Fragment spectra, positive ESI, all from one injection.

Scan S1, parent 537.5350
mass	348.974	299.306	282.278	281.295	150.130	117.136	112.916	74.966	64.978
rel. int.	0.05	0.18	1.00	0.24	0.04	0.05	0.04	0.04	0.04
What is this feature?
[M+H]+ of C34H68N2O2; probably N-[2-(hexadecanoylamino)ethyl]hexadecanamide, CCCCCCCCCCCCCCCC(=O)NCCNC(=O)CCCCCCCCCCCCCCC or a near isomer. Retention time: 11.5 min.
Peak assignments: 281.295 C18H37N2+; 282.278 C18H36NO+; 299.306 C18H39N2O+
Ranked candidates for C34H68N2O2 [M+H]+: N-[2-(hexadecanoylamino)ethyl]hexadecanamide, CCCCCCCCCCCCCCCC(=O)NCCNC(=O)CCCCCCCCCCCCCCC (0.72); 2-hexyl-N-[2-(2-hexyldecanoylamino)ethyl]decanamide, CCCCCCCCC(CCCCCC)C(=O)NCCNC(=O)C(CCCCCC)CCCCCCCC (0.04); not listed (0.24)

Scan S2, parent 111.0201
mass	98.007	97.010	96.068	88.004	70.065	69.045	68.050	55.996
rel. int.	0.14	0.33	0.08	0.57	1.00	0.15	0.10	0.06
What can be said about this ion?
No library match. Formula: undetermined. Retention time: 11.6 min.

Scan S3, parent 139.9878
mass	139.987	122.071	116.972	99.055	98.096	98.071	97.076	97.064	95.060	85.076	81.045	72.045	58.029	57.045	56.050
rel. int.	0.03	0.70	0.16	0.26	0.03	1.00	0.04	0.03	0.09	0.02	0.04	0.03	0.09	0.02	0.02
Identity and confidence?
Likely inorganic or metal-containing ion. This scan alone may not settle the call. Retention time: 11.6 min.

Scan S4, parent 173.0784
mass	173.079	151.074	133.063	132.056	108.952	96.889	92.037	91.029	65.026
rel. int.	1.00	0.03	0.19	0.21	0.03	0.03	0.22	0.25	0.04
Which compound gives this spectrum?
Ion formula C6H14NaO4+; adduct and structure open. Another ion of the same compound would help confirm this. Retention time: 11.7 min.

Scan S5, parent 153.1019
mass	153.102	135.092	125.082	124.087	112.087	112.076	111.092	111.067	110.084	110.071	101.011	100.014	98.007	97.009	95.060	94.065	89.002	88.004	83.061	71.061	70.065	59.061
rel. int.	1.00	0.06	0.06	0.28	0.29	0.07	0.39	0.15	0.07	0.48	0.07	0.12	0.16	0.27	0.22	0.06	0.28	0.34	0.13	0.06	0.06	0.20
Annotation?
Best ion formula, uncertain: C8H13N2O+. Retention time: 11.7 min.

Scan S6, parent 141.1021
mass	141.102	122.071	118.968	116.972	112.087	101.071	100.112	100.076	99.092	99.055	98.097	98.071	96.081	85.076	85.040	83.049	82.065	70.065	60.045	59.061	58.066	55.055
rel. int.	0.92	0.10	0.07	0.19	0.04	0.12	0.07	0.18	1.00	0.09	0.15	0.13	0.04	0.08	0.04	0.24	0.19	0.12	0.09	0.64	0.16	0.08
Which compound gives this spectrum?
Ion C7H13N2O+, likely [M+H]+ of C7H12N2O; structure open. Retention time: 11.7 min.
Peak assignments: 55.055 C4H7+ (loss of C3H6N2O); 58.066 C3H8N+ (loss of C4H5NO); 59.061 C2H7N2+ (loss of C5H6O); 60.045 C2H6NO+ (loss of C5H7N); 70.065 C4H8N+ (loss of C3H5NO); 82.065 C5H8N+ (loss of C2H5NO); 83.049 C5H7O+ (loss of C2H6N2); 85.076 C4H9N2+ (loss of C3H4O); 96.081 C6H10N+ (loss of CH3NO); 98.097 C6H12N+ (loss of HNCO); 99.055 C4H7N2O+ (loss of C3H6); 99.092 C5H11N2+ (loss of C2H2O); 100.076 C5H10NO+ (loss of C2H3N); 101.071 C4H9N2O+ (loss of C3H4); 141.102 precursor

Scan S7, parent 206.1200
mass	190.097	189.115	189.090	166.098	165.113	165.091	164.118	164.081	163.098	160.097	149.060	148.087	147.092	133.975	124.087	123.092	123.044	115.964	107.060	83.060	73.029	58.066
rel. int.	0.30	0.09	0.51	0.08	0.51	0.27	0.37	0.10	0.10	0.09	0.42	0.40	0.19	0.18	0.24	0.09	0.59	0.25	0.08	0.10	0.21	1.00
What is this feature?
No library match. Formula: undetermined. Small ions: 73.029 C3H5O2+, 58.066 C3H8N+. Retention time: 11.7 min.

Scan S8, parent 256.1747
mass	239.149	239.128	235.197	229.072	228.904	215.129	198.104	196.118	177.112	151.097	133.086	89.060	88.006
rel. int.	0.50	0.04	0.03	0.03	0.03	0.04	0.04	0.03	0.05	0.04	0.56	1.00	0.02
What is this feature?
[M+NH4]+ of C10H22O6; probably pentaethylene glycol, OCCOCCOCCOCCOCCO or a near isomer. Likely class: Organooxygen compounds. Retention time: 11.8 min.
Peak assignments: 89.060 C4H9O2+ (loss of C6H17NO4); 133.086 C6H13O3+ (loss of C4H13NO3); 177.112 C8H17O4+ (loss of C2H9NO2); 239.149 C10H23O6+ (loss of NH3)
Ranked candidates for C10H22O6 [M+NH4]+: pentaethylene glycol, OCCOCCOCCOCCOCCO (0.45); not listed (0.55)

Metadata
Organism: Homo sapiens
Mass spectrometer: Q Exactive
Preparation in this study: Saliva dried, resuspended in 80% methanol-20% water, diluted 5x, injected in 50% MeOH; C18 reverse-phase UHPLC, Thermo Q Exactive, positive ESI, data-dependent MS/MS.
Extract: 80% methanol
Time: 10:00 h
Material: saliva
Data set: SEED - Saliva Dataset
